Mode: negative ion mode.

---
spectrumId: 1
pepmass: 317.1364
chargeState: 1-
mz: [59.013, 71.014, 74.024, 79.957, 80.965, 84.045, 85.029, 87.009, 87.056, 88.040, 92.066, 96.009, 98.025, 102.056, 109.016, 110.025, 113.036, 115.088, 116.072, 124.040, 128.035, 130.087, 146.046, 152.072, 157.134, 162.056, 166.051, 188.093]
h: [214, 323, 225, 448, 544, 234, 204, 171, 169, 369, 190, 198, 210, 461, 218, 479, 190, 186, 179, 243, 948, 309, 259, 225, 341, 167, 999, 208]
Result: Precursor loses C5H7NO3 to 188.093. By mass alone: 157.134 C8H17N2O-, 152.072 C8H10NO2-, 146.046 C5H8NO4-, 130.087 C6H12NO2-, 128.035 C5H6NO3-, 124.040 C6H6NO2-, 116.072 C5H10NO2-, 115.088 C5H11N2O-, 113.036 C4H5N2O2-, 110.025 C5H4NO2-, 102.056 C4H8NO2-, 98.025 C4H4NO2-, 96.009 C4H2NO2-, 88.040 C3H6NO2-, 87.056 C3H7N2O-, 87.009 C3H3O3-, 85.029 C4H5O2-, 84.045 C4H6NO-, 74.024 C2H4NO2-, 71.014 C3H3O2-, 59.013 C2H3O2-. Commonly read as 74.024 (glycinate), though other structures fit. No confident formula. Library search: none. RT 11.0 min. CE 77.

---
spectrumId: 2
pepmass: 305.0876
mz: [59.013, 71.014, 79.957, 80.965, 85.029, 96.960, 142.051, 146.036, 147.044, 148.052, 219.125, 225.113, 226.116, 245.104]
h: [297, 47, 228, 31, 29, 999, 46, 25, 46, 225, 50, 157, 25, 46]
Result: By mass alone: 59.013 C2H3O2-. Ranked ion formulas (unconfirmed): C13H21O4S2-, score 0.08. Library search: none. The spectrum may be mixed. RT 11.1 min. CE 77.

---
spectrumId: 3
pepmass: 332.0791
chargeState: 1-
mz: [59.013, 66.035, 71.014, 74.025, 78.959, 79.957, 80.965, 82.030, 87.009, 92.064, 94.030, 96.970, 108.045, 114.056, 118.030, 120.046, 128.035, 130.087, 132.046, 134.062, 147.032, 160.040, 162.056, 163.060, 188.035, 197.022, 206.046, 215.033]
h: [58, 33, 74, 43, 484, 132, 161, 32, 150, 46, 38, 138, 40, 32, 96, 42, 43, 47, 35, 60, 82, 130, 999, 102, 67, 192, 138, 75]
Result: By mass alone: 87.009 C3H3O3-, 71.014 C3H3O2-, 59.013 C2H3O2-. No confident formula. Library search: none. RT 11.1 min. CE 77.

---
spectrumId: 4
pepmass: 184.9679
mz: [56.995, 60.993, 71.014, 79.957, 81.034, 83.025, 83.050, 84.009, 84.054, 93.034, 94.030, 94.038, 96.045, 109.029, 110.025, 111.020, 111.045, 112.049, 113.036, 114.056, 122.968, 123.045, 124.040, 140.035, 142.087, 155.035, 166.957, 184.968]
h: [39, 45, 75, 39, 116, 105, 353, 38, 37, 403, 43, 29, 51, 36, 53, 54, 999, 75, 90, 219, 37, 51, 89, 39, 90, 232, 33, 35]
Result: No confident formula. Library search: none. The spectrum may be mixed. RT 11.1 min. CE 77.

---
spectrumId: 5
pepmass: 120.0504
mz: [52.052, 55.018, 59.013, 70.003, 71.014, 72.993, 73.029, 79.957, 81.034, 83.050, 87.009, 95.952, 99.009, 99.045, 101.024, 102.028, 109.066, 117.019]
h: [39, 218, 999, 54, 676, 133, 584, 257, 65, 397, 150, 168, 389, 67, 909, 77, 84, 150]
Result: No confident formula. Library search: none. RT 11.1 min. CE 77.

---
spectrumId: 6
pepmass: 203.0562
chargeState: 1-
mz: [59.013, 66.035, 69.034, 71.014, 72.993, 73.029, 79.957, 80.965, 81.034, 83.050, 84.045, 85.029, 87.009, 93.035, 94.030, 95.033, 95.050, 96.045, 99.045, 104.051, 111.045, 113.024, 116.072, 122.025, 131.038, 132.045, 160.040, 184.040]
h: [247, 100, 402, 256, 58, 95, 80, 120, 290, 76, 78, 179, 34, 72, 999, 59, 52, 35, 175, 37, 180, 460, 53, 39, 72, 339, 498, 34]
annotation: ["C2H3O2- (loss of C6H8O4)", null, "C4H5O- (loss of C4H6O5)", "C3H3O2- (loss of C5H8O4)", "C2HO3- (loss of C6H10O3)", "C3H5O2- (loss of C5H6O4)", null, null, "C5H5O- (loss of C3H6O5)", "C5H7O- (loss of C3H4O5)", null, "C4H5O2- (loss of C4H6O4)", null, "C6H5O- (loss of C2H6O5)", null, null, "C6H7O- (loss of C2H4O5)", null, "C5H7O2- (loss of C3H4O4)", null, "C6H7O2- (loss of C2H4O4)", "C5H5O3- (loss of C3H6O3)", null, null, null, null, null, null]
Result: C8H11O6-; most likely C8H12O6 as [M-H]-. No structure assigned. RT 11.1 min. CE 77.

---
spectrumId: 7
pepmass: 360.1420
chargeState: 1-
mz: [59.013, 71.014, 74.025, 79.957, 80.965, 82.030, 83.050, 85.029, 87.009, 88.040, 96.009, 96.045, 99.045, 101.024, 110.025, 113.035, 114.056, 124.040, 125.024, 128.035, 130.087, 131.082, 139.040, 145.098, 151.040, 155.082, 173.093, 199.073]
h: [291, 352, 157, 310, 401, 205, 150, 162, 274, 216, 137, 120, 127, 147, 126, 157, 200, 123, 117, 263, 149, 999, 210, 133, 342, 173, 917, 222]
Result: Ranked ion formulas (unconfirmed): C15H26N3O3S2-, score 0.75. Under C15H26N3O3S2-: main product ions: 173.093 C7H13N2O3-, 155.082 C7H11N2O2-, 151.040 C8H7O3-, 145.098 C6H13N2O2-, 139.040 C7H7O3-, 131.082 C5H11N2O2-, 130.087 C6H12NO2-, 128.035 C5H6NO3-, 125.024 C6H5O3-, 124.040 C6H6NO2-, 114.056 C5H8NO2-, 113.035 C4H5N2O2-, 110.025 C5H4NO2-, 101.024 C4H5O3-, 99.045 C5H7O2-, 96.045 C5H6NO-, 96.009 C4H2NO2-, 88.040 C3H6NO2-, 87.009 C3H3O3-, 85.029 C4H5O2-, 83.050 C5H7O-, 82.030 C4H4NO-, 80.965 HO3S-, 74.025 C2H4NO2-, 71.014 C3H3O2-, 59.013 C2H3O2-. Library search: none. RT 11.1 min. CE 77.

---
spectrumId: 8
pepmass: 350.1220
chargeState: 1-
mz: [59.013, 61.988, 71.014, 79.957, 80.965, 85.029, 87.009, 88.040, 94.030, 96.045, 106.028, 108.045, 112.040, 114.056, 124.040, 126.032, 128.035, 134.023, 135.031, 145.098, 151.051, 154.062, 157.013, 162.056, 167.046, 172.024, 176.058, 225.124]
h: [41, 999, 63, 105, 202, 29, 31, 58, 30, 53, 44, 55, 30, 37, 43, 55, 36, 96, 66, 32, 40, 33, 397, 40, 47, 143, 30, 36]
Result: By mass alone: 135.031 C5H3N4O-, 108.045 C6H6NO-, 96.045 C5H6NO-, 88.040 C3H6NO2-, 71.014 C3H3O2-. No confident formula. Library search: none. The spectrum may be mixed. RT 11.1 min. CE 77.

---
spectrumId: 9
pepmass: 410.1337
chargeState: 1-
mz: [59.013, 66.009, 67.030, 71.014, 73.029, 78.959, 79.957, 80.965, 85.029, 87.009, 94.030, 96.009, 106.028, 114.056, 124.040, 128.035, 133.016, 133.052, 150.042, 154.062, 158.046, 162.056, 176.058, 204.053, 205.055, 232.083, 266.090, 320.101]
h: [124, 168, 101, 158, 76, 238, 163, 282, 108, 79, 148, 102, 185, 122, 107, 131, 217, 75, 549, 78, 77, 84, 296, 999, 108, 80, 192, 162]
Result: By mass alone: 154.062 C6H8N3O2-, 133.052 C6H5N4-, 128.035 C5H6NO3-, 124.040 C6H6NO2-, 114.056 C5H8NO2-, 96.009 C4H2NO2-, 94.030 C5H4NO-, 87.009 C3H3O3-, 85.029 C4H5O2-, 73.029 C3H5O2-, 71.014 C3H3O2-, 67.030 C3H3N2-, 59.013 C2H3O2-. No confident formula. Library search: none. RT 11.1 min. CE 77.

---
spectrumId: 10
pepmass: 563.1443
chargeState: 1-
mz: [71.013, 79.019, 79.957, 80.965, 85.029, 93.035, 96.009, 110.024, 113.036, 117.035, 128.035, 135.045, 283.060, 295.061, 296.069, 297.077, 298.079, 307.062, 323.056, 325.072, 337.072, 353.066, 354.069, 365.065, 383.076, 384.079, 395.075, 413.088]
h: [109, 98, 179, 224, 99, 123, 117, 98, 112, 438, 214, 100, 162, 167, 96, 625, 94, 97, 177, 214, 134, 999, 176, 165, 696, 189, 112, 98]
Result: By mass alone: 128.035 C5H6NO3-, 113.036 C4H5N2O2-, 110.024 C5H4NO2-, 96.009 C4H2NO2-, 93.035 C6H5O-, 85.029 C4H5O2-, 79.019 C5H3O-, 71.013 C3H3O2-. No confident formula. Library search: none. RT 11.1 min. CE 77.

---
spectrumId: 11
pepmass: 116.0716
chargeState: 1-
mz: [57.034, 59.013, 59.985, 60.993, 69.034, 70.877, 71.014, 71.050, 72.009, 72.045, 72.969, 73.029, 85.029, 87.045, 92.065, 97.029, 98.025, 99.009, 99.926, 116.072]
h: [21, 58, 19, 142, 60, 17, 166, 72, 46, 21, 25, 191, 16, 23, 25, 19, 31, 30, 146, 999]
annotation: ["C3H5O- (loss of C2H5NO)", "C2H3O2- (loss of C3H7N)", null, null, "C4H5O- (loss of CH5NO)", null, "C3H3O2- (loss of C2H7N)", "C4H7O- (loss of CH3NO)", "C2H2NO2- (loss of C3H8)", "C3H6NO- (loss of C2H4O)", null, "C3H5O2- (loss of C2H5N)", "C4H5O2- (loss of CH5N)", "C4H7O2- (loss of CH3N)", null, null, null, null, null, "precursor"]
Result: C5H10NO2-; most likely C5H11NO2 as [M-H]-. No structure assigned. RT 11.2 min. CE 77.

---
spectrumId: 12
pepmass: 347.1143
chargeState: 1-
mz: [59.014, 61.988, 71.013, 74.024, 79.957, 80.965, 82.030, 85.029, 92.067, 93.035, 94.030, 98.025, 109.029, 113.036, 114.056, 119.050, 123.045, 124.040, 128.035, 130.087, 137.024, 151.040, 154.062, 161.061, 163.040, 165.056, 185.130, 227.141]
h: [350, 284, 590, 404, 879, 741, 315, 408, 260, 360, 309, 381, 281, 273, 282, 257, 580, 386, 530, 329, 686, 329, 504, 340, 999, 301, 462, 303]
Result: By mass alone: 154.062 C6H8N3O2-, 130.087 C6H12NO2-, 128.035 C5H6NO3-, 124.040 C6H6NO2-, 123.045 C7H7O2-, 114.056 C5H8NO2-, 113.036 C4H5N2O2-, 109.029 C6H5O2-, 98.025 C4H4NO2-, 94.030 C5H4NO-, 93.035 C6H5O-, 85.029 C4H5O2-, 82.030 C4H4NO-, 74.024 C2H4NO2-, 71.013 C3H3O2-, 59.014 C2H3O2-. Commonly read as 93.035 (phenolate), 74.024 (glycinate), though other structures fit. No confident formula. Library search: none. The spectrum may be mixed. RT 11.2 min. CE 77.

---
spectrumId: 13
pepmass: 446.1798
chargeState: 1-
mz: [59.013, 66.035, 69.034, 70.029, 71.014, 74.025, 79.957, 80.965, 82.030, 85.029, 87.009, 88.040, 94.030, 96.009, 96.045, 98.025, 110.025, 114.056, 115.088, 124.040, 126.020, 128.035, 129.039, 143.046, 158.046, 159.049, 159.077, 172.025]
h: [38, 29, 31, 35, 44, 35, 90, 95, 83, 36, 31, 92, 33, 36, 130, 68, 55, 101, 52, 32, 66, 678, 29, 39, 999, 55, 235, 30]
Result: By mass alone: 159.077 C6H11N2O3-, 158.046 C6H8NO4-, 128.035 C5H6NO3-, 126.020 C5H4NO3-, 115.088 C5H11N2O-, 114.056 C5H8NO2-, 110.025 C5H4NO2-, 98.025 C4H4NO2-, 96.045 C5H6NO-, 88.040 C3H6NO2-, 82.030 C4H4NO-. No confident formula. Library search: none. RT 11.2 min. CE 77.

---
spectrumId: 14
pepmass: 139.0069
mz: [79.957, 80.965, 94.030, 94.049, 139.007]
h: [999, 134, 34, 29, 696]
annotation: [null, "HO3S- (loss of C3H6O)", null, null, "precursor"]
Result: Likely 3-hydroxypropane-1-sulfonic acid, O=S(=O)(O)CCCO (C3H8O4S, [M-H]-). Class: Organic sulfonic acids and derivatives. RT 11.2 min. CE 77.
Candidates for C3H8O4S [M-H]-, with the chance of each: 3-hydroxypropane-1-sulfonic acid, O=S(=O)(O)CCCO, p=78%; not listed, p=22%

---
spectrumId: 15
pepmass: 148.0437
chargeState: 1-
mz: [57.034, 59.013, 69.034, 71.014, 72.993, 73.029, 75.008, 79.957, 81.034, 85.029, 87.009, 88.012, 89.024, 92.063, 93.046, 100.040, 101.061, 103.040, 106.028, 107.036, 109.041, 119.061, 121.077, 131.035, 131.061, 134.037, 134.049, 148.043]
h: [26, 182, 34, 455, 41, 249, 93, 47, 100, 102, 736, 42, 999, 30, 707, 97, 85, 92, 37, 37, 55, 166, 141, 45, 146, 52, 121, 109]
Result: By mass alone: 101.061 C5H9O2-, 100.040 C4H6NO2-, 85.029 C4H5O2-, 73.029 C3H5O2-, 71.014 C3H3O2-, 59.013 C2H3O2-. No confident formula. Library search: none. RT 11.2 min. CE 77.

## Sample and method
Species named by the depositors: Mus musculus
Acquired on: Thermo Q Exactive Orbitrap
Preparation in this study: Stool homogenized in 50% acetonitrile, extracted with cold methanol containing labelled internal standards; 10 uL injected on HILIC (ZIC-pHILIC) LC-MS, Q Exactive Orbitrap, full scan with polarity switching, 85-1275 m/z; IDEOM processing.
Sample: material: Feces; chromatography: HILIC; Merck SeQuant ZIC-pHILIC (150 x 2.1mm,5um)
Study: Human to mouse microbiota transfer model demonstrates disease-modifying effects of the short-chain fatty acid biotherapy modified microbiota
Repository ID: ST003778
